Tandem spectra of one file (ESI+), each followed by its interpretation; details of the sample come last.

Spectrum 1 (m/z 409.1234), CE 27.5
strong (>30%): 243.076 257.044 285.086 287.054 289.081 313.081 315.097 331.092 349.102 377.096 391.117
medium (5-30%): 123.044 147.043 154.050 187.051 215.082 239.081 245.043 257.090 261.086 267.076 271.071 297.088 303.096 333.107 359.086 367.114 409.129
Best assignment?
Neutral losses: C2H2O to 367.114, C2H4O2 to 349.102. Tentative formulas, best first: C18H21N2O9+ (90% of fragment height). Top candidate: [M+H]+ of C18H20N2O9. Under C18H21N2O9+: peaks explained: 367.114 C16H19N2O8+, 359.086 C17H15N2O7+, 349.102 C16H17N2O7+, 333.107 C16H17N2O6+, 331.092 C16H15N2O6+, 315.097 C16H15N2O5+, 313.081 C16H13N2O5+, 303.096 C15H15N2O5+, 289.081 C14H13N2O5+, 287.054 C15H11O6+, 285.086 C15H13N2O4+, 271.071 C14H11N2O4+, 267.076 C15H11N2O3+, 261.086 C13H13N2O4+, 257.044 C14H9O5+, 245.043 C13H9O5+, 243.076 C13H11N2O3+, 239.081 C14H11N2O2+, 215.082 C12H11N2O2+, 154.050 C7H8NO3+, 147.043 C9H7O2+, 123.044 C7H7O2+. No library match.

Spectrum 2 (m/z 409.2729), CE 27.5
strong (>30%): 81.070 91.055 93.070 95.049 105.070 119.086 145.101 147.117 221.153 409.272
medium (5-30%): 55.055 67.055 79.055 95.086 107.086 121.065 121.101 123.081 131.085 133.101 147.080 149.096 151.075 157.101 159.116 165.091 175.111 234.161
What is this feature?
Likely formula C27H36O3 ([M+H]+, ion C27H37O3+).
Peak assignments: m/z 55.055 C4H7+; m/z 67.055 C5H7+; m/z 79.055 C6H7+; m/z 81.070 C6H9+; m/z 91.055 C7H7+; m/z 93.070 C7H9+; m/z 95.049 C6H7O+; m/z 95.086 C7H11+; m/z 105.070 C8H9+; m/z 107.086 C8H11+; m/z 119.086 C9H11+; m/z 121.065 C8H9O+; m/z 121.101 C9H13+; m/z 123.081 C8H11O+; m/z 131.085 C10H11+; m/z 133.101 C10H13+; m/z 145.101 C11H13+; m/z 147.080 C10H11O+; m/z 147.117 C11H15+; m/z 149.096 C10H13O+; m/z 151.075 C9H11O2+; m/z 157.101 C12H13+; m/z 159.116 C12H15+; m/z 165.091 C10H13O2+; m/z 175.111 C12H15O+; m/z 221.153 C14H21O2+; m/z 234.161 C15H22O2+•; m/z 409.272 C27H37O3+ (precursor)
Possible structures for C27H36O3 [M+H]+ (probability): Apo-10'-violaxanthal, CC(C=CC=O)=CC=CC=C(C)C=CC=C(C)C=CC12OC1(C)CC(O)CC2(C)C: 0.23; CC(C=CC=O)=CC=CC=C(C)C=CC=C(C)C1C=C2C(C)(C)CC(O)CC2(C)O1 (in silico): 0.05; CC(=O)CCCC(C)(C)C(=O)C=CC(C)=CC=CC(C)=CC=CC=C(C)C=CC=O: 0.03; something else: 0.69

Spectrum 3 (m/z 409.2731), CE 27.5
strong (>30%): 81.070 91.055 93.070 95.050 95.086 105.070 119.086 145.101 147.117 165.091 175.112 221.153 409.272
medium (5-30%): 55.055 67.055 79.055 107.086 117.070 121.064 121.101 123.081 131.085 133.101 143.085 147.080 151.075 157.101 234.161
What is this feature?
Likely formula C27H36O3 ([M+H]+, ion C27H37O3+).
Peak assignments: m/z 55.055 C4H7+; m/z 67.055 C5H7+; m/z 79.055 C6H7+; m/z 81.070 C6H9+; m/z 91.055 C7H7+; m/z 93.070 C7H9+; m/z 95.050 C6H7O+; m/z 95.086 C7H11+; m/z 105.070 C8H9+; m/z 107.086 C8H11+; m/z 117.070 C9H9+; m/z 119.086 C9H11+; m/z 121.064 C8H9O+; m/z 121.101 C9H13+; m/z 123.081 C8H11O+; m/z 131.085 C10H11+; m/z 133.101 C10H13+; m/z 143.085 C11H11+; m/z 145.101 C11H13+; m/z 147.080 C10H11O+; m/z 147.117 C11H15+; m/z 151.075 C9H11O2+; m/z 157.101 C12H13+; m/z 165.091 C10H13O2+; m/z 175.112 C12H15O+; m/z 221.153 C14H21O2+; m/z 234.161 C15H22O2+•; m/z 409.272 C27H37O3+ (precursor)
Possible structures for C27H36O3 [M+H]+ (probability): Apo-10'-violaxanthal, CC(C=CC=O)=CC=CC=C(C)C=CC=C(C)C=CC12OC1(C)CC(O)CC2(C)C: 0.23; CC(C=CC=O)=CC=CC=C(C)C=CC=C(C)C1C=C2C(C)(C)CC(O)CC2(C)O1 (in silico): 0.05; CC(=O)CCCC(C)(C)C(=O)C=CC(C)=CC=CC(C)=CC=CC=C(C)C=CC=O: 0.03; something else: 0.69

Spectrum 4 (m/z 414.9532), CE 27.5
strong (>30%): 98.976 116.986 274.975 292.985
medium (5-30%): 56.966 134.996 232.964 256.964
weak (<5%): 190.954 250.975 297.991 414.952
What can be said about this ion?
Reads as inorganic or metal-containing ion.

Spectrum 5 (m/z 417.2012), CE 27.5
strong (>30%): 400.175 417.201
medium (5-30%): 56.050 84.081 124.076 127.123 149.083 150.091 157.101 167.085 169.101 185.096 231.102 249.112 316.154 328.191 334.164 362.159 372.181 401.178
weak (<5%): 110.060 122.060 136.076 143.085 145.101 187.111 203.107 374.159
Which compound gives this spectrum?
Best ion formula, uncertain: C22H29N2O6+.
Peak assignments: m/z 56.050 C3H6N+; m/z 84.081 C5H10N+; m/z 110.060 C6H8NO+; m/z 122.060 C7H8NO+; m/z 124.076 C7H10NO+; m/z 127.123 C7H15N2+; m/z 136.076 C8H10NO+; m/z 143.085 C11H11+; m/z 145.101 C11H13+; m/z 149.083 C9H11NO+•; m/z 150.091 C9H12NO+; m/z 157.101 C12H13+; m/z 167.085 C13H11+; m/z 169.101 C13H13+; m/z 185.096 C13H13O+; m/z 187.111 C13H15O+; m/z 203.107 C13H15O2+; m/z 231.102 C14H15O3+; m/z 249.112 C14H17O4+; m/z 316.154 C18H22NO4+; m/z 328.191 C20H26NO3+ (loss of C2H3NO3); m/z 334.164 C18H24NO5+ (loss of C4H5NO); m/z 362.159 C19H24NO6+ (loss of C3H5N); m/z 372.181 C21H26NO5+ (loss of CH3NO); m/z 374.159 C20H24NO6+ (loss of C2H5N); m/z 400.175 C22H26NO6+ (loss of NH3); m/z 417.201 C22H29N2O6+ (precursor)

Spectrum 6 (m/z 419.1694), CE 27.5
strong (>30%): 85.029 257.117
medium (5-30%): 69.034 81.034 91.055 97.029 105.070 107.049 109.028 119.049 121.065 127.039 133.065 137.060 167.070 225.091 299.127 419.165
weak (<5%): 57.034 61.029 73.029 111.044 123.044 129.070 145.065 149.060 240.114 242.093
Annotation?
[M+H]+ of C22H26O8; a weak lead is COc1cc(C=Cc2ccc(OC3OC(CO)C(O)C(O)C3O)cc2)cc(OC)c1 or something close to it. Likely class: Stilbenes.
Peak assignments: m/z 57.034 C3H5O+; m/z 61.029 C2H5O2+; m/z 69.034 C4H5O+; m/z 73.029 C3H5O2+; m/z 81.034 C5H5O+; m/z 85.029 C4H5O2+; m/z 91.055 C7H7+; m/z 97.029 C5H5O2+; m/z 105.070 C8H9+; m/z 107.049 C7H7O+; m/z 109.028 C6H5O2+; m/z 111.044 C6H7O2+; m/z 119.049 C8H7O+; m/z 121.065 C8H9O+; m/z 127.039 C6H7O3+; m/z 129.070 C10H9+; m/z 133.065 C9H9O+; m/z 137.060 C8H9O2+; m/z 167.070 C9H11O3+; m/z 225.091 C15H13O2+; m/z 257.117 C16H17O3+; m/z 299.127 C18H19O4+; m/z 419.165 C22H27O8+ (precursor)
Possible structures for C22H26O8 [M+H]+ (probability): COc1cc(C=Cc2ccc(OC3OC(CO)C(O)C(O)C3O)cc2)cc(OC)c1: 0.26; something else: 0.74

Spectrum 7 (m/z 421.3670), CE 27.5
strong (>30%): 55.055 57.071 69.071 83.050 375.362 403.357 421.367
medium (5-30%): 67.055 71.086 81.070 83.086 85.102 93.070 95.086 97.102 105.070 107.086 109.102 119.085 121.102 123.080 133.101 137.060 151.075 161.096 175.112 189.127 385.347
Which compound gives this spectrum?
Likely formula C27H48O3 ([M+H]+, ion C27H49O3+).
Peak assignments: m/z 55.055 C4H7+; m/z 57.071 C4H9+; m/z 67.055 C5H7+; m/z 69.071 C5H9+; m/z 71.086 C5H11+; m/z 81.070 C6H9+; m/z 83.050 C5H7O+; m/z 83.086 C6H11+; m/z 85.102 C6H13+; m/z 93.070 C7H9+; m/z 95.086 C7H11+; m/z 97.102 C7H13+; m/z 105.070 C8H9+; m/z 107.086 C8H11+; m/z 109.102 C8H13+; m/z 119.085 C9H11+; m/z 121.102 C9H13+; m/z 123.080 C8H11O+; m/z 133.101 C10H13+; m/z 137.060 C8H9O2+; m/z 151.075 C9H11O2+; m/z 161.096 C11H13O+; m/z 175.112 C12H15O+; m/z 189.127 C13H17O+; m/z 375.362 C26H47O+ (loss of CH2O2); m/z 385.347 C27H45O+ (loss of 2 H2O); m/z 403.357 C27H47O2+ (loss of H2O); m/z 421.367 C27H49O3+ (precursor)

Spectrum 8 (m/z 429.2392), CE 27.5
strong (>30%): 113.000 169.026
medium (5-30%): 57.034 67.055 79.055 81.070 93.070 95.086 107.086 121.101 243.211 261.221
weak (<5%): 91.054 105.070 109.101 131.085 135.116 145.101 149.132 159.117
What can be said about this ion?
Tentative formulas, best first: C22H38O6P+ (92% of fragment height). Top candidate: [M+H]+ of C22H37O6P. Under C22H38O6P+: peaks explained: 261.221 C18H29O+, 243.211 C18H27+, 169.026 C4H10O5P+, 135.116 C10H15+, 131.085 C10H11+, 121.101 C9H13+, 113.000 CH6O4P+, 107.086 C8H11+, 95.086 C7H11+, 93.070 C7H9+, 91.054 C7H7+, 81.070 C6H9+, 79.055 C6H7+, 67.055 C5H7+, 57.034 C3H5O+. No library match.

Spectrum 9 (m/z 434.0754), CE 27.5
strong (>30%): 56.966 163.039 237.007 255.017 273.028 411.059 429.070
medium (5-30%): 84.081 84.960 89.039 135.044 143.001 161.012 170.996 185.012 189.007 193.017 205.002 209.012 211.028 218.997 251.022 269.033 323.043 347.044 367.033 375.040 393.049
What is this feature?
Reads as metal adduct ion.

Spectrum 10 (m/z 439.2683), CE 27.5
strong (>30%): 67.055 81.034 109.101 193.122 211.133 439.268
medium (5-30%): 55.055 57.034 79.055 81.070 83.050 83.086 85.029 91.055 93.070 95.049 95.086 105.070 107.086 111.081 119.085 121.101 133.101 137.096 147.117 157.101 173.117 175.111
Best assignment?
Likely formula C24H38O7 ([M+H]+, ion C24H39O7+).
Peak assignments: m/z 55.055 C4H7+; m/z 57.034 C3H5O+; m/z 67.055 C5H7+; m/z 79.055 C6H7+; m/z 81.034 C5H5O+; m/z 81.070 C6H9+; m/z 83.050 C5H7O+; m/z 83.086 C6H11+; m/z 85.029 C4H5O2+; m/z 91.055 C7H7+; m/z 93.070 C7H9+; m/z 95.049 C6H7O+; m/z 95.086 C7H11+; m/z 105.070 C8H9+; m/z 107.086 C8H11+; m/z 109.101 C8H13+; m/z 111.081 C7H11O+; m/z 119.085 C9H11+; m/z 121.101 C9H13+; m/z 133.101 C10H13+; m/z 137.096 C9H13O+; m/z 147.117 C11H15+; m/z 157.101 C12H13+; m/z 173.117 C9H17O3+; m/z 175.111 C12H15O+; m/z 193.122 C12H17O2+; m/z 211.133 C12H19O3+; m/z 439.268 C24H39O7+ (precursor)

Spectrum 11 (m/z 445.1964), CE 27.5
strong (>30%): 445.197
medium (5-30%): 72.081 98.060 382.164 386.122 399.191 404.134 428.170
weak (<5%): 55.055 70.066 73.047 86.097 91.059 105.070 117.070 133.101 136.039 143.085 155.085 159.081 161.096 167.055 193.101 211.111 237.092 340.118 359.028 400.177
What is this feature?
Best ion formula, uncertain: C23H29N2O7+.
Peak assignments: m/z 55.055 C4H7+; m/z 70.066 C4H8N+; m/z 72.081 C4H10N+; m/z 86.097 C5H12N+; m/z 98.060 C5H8NO+; m/z 105.070 C8H9+; m/z 117.070 C9H9+; m/z 133.101 C10H13+; m/z 136.039 C7H6NO2+; m/z 143.085 C11H11+; m/z 155.085 C12H11+; m/z 159.081 C11H11O+; m/z 161.096 C11H13O+; m/z 167.055 C5H11O6+; m/z 193.101 C15H13+; m/z 211.111 C15H15O+; m/z 237.092 C16H13O2+; m/z 340.118 C19H18NO5+; m/z 382.164 C22H24NO5+ (loss of CH5NO2); m/z 386.122 C20H20NO7+ (loss of C3H9N); m/z 399.191 C22H27N2O5+ (loss of CH2O2); m/z 400.177 C22H26NO6+ (loss of CH3NO); m/z 428.170 C23H26NO7+ (loss of NH3); m/z 445.197 C23H29N2O7+ (precursor)

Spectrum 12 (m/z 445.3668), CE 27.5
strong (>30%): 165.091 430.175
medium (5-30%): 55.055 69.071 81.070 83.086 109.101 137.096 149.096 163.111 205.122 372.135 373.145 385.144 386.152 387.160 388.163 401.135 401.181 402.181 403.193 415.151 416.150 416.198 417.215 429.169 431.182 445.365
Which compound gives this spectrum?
Best ion formula, uncertain: C29H49O3+.

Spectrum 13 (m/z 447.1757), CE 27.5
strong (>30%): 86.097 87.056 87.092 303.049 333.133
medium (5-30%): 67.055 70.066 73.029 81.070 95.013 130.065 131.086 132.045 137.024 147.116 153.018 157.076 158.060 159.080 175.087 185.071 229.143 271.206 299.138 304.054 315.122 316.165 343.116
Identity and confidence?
Best ion formula, uncertain: C22H27N2O8+.
Peak assignments: m/z 67.055 C5H7+; m/z 70.066 C4H8N+; m/z 73.029 C3H5O2+; m/z 81.070 C6H9+; m/z 86.097 C5H12N+; m/z 87.056 C3H7N2O+; m/z 87.092 C4H11N2+; m/z 95.013 C5H3O2+; m/z 130.065 C9H8N+; m/z 131.086 C10H11+; m/z 132.045 C8H6NO+; m/z 137.024 C7H5O3+; m/z 147.116 C11H15+; m/z 153.018 C7H5O4+; m/z 157.076 C10H9N2+; m/z 158.060 C10H8NO+; m/z 159.080 C11H11O+; m/z 175.087 C10H11N2O+; m/z 185.071 C11H9N2O+; m/z 229.143 C12H21O4+; m/z 271.206 C19H27O+; m/z 299.138 C17H19N2O3+; m/z 303.049 C15H11O7+; m/z 315.122 C18H19O5+; m/z 333.133 C18H21O6+; m/z 343.116 C19H19O6+

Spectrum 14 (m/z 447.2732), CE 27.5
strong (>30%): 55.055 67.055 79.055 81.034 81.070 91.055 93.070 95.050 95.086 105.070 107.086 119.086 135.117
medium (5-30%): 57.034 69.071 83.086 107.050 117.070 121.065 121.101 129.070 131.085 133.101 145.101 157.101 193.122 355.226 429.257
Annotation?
Small ions: 157.101 C12H13+, 145.101 C11H13+, 135.117 C10H15+, 133.101 C10H13+, 131.085 C10H11+, 129.070 C10H9+, 121.101 C9H13+, 121.065 C8H9O+, 119.086 C9H11+, 117.070 C9H9+, 107.086 C8H11+, 107.050 C7H7O+, 105.070 C8H9+, 95.086 C7H11+, 95.050 C6H7O+, 93.070 C7H9+, 91.055 C7H7+, 83.086 C6H11+, 81.070 C6H9+, 81.034 C5H5O+, 79.055 C6H7+. Possible markers: 91.055 (benzyl or tropylium). Formula: undetermined. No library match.

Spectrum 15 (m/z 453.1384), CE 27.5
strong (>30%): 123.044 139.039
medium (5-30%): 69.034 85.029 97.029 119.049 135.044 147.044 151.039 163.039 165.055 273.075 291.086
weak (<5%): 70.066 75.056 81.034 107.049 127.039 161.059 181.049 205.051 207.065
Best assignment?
[M+H]+ of C21H24O11; a weak lead is Catechin 7-O-glucopyranoside, OCC1OC(Oc2cc(O)c3c(c2)OC(c2ccc(O)c(O)c2)C(O)C3)C(O)C(O)C1O or something close to it. Likely class: Flavonoids.
Peak assignments: m/z 69.034 C4H5O+; m/z 85.029 C4H5O2+; m/z 97.029 C5H5O2+; m/z 119.049 C8H7O+; m/z 123.044 C7H7O2+; m/z 127.039 C6H7O3+; m/z 135.044 C8H7O2+; m/z 139.039 C7H7O3+; m/z 147.044 C9H7O2+; m/z 151.039 C8H7O3+; m/z 161.059 C10H9O2+; m/z 163.039 C9H7O3+; m/z 165.055 C9H9O3+; m/z 207.065 C11H11O4+; m/z 273.075 C15H13O5+; m/z 291.086 C15H15O6+
Possible structures for C21H24O11 [M+H]+ (probability): Catechin 7-O-glucopyranoside, OCC1OC(Oc2cc(O)c3c(c2)OC(c2ccc(O)c(O)c2)C(O)C3)C(O)C(O)C1O: 0.09; Catechin-5-O-glucoside, OCC1OC(Oc2cc(O)cc3c2CC(O)C(c2ccc(O)c(O)c2)O3)C(O)C(O)C1O: 0.05; something else: 0.86

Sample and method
Source given for the study: Dioscorea bulbifera
Acquired on: Q Exactive
Project: Reference metabolome of Dioscorea bulbifera, several tissues, redundant spectra removed
